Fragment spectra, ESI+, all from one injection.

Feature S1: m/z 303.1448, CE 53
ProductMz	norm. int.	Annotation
56.0498	172	C3H6N+
81.0448	51	C4H5N2+
82.0525	40
83.0604	431	C4H7N2+
93.0449	262	C5H5N2+
110.0714	999	C5H8N3+ (loss of C10H11NO3)
285.1355	51	C15H17N4O2+ (loss of H2O)
303.1452	357	C15H19N4O3+ precursor
Interpretation: Ion C15H19N4O3+, likely [M+H]+ of C15H18N4O3; structure open. Likely class: Carboxylic acids and derivatives. Estimated probability 0.95. Observed at 777 s.
Possible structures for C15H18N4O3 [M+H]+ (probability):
Histidinyl-Phenylalanine, NC(Cc1cnc[nH]1)C(=O)NC(Cc1ccccc1)C(=O)O: 0.15
other: 0.85

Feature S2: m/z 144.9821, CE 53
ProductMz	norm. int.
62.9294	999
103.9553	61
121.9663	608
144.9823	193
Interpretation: Likely inorganic or metal-containing ion. Estimated probability 0.80. Observed at 780 s.

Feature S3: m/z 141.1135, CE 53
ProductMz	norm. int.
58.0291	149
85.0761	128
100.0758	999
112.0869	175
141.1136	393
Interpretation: Composition C6H13N4+; not identified further. Observed at 780 s.

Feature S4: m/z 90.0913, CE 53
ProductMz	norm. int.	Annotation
70.0653	111
72.0809	999	C4H10N+ (loss of H2O)
90.0914	555	C4H12NO+ precursor
Interpretation: [M+H]+ of C4H11NO, probably Dimethylethanolamine, CN(C)CCO. Estimated probability 0.77. The spectrum may be mixed. Observed at 780 s.
Possible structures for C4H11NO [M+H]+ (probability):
Dimethylethanolamine, CN(C)CCO: 0.77
other: 0.23

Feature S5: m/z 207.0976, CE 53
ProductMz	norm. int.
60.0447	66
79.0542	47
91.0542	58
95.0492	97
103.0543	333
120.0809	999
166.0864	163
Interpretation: Best ion formula, uncertain: C7H15N2O5+. Some main peaks are unassigned, so the spectrum may be mixed. Observed at 781 s.

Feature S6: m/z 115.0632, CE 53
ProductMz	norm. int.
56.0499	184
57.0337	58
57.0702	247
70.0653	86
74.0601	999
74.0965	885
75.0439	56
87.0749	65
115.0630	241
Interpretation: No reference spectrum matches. No confident formula. By mass alone: 75.0439 C3H7O2+, 74.0601 C3H8NO+, 70.0653 C4H8N+, 57.0702 C4H9+, 57.0337 C3H5O+, 56.0499 C3H6N+. The spectrum may be mixed. Observed at 781 s.

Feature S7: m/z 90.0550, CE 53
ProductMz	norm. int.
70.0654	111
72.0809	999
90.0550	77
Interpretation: Best ion formula, uncertain: C3H8NO2+. Possibly formed in the source. Some main peaks are unassigned, so the spectrum may be mixed. Observed at 783 s.

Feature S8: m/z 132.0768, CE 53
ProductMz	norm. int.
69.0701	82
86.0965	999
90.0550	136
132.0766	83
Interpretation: Composition C4H10N3O2+; not identified further. Some main peaks are unassigned, so the spectrum may be mixed. The spectrum may be mixed. Observed at 783 s.

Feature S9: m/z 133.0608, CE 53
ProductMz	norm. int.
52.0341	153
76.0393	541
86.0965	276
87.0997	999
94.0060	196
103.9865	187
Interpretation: Ion C4H9N2O3+, likely [M+H]+ of C4H8N2O3; structure open. Some main peaks are unassigned, so the spectrum may be mixed. The spectrum may be mixed. Observed at 784 s.

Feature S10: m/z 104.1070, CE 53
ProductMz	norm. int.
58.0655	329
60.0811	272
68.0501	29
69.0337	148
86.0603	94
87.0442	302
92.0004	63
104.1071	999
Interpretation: Best structure, with high confidence: Choline, C[N+](C)(C)CCO (C5H14NO, [M]+). The spectrum may be mixed. Observed at 784 s.

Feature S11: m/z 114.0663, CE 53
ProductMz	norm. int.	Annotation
72.0445	17	C3H6NO+ (loss of CH2N2)
86.0713	75	C3H8N3+ (loss of CO)
104.0819	30
114.0664	999	C4H8N3O+ precursor
Interpretation: [M+H]+ of C4H7N3O, probably Creatinine, CN1CC(=O)NC1=N. Estimated probability 0.71. Observed at 786 s.
Possible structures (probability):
Creatinine, CN1CC(=O)NC1=N as [M+H]+: 0.71
Creatine, CN(CC(=O)O)C(=N)N as [M+H-H2O]+: 0.05
other: 0.24

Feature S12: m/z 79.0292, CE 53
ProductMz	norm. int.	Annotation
52.0187	999	C3H2N+ (loss of HCN)
55.8005	42
58.6425	40
79.0292	82	C4H3N2+ precursor
Interpretation: Ion C4H3N2+, likely [M+H]+ of C4H2N2; structure open. A better scan would help confirm this. Estimated probability 0.78. Observed at 786 s.

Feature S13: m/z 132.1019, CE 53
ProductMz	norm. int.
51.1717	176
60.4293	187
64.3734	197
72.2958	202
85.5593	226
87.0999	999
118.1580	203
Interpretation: Composition C6H14NO2+; not identified further. A better scan would help confirm this. Some main peaks are unassigned, so the spectrum may be mixed. Observed at 787 s.

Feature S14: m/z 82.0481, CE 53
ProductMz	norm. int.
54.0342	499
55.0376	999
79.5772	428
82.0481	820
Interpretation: Composition C4H5N2+; not identified further. What was isolated is the M+1 isotope of that ion. Observed at 790 s.

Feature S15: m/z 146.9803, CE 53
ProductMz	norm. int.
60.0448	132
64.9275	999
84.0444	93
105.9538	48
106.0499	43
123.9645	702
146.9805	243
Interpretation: Likely inorganic or metal-containing ion. Estimated probability 0.80. Observed at 790 s.

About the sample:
Instrument: Thermo Q Exactive Orbitrap
Sample: run type: pooled QC; material: Duodenum; chromatography: HILIC; Merck SeQuant ZIC-HILIC (150 x 2.1 mm, 5 µm)
Title: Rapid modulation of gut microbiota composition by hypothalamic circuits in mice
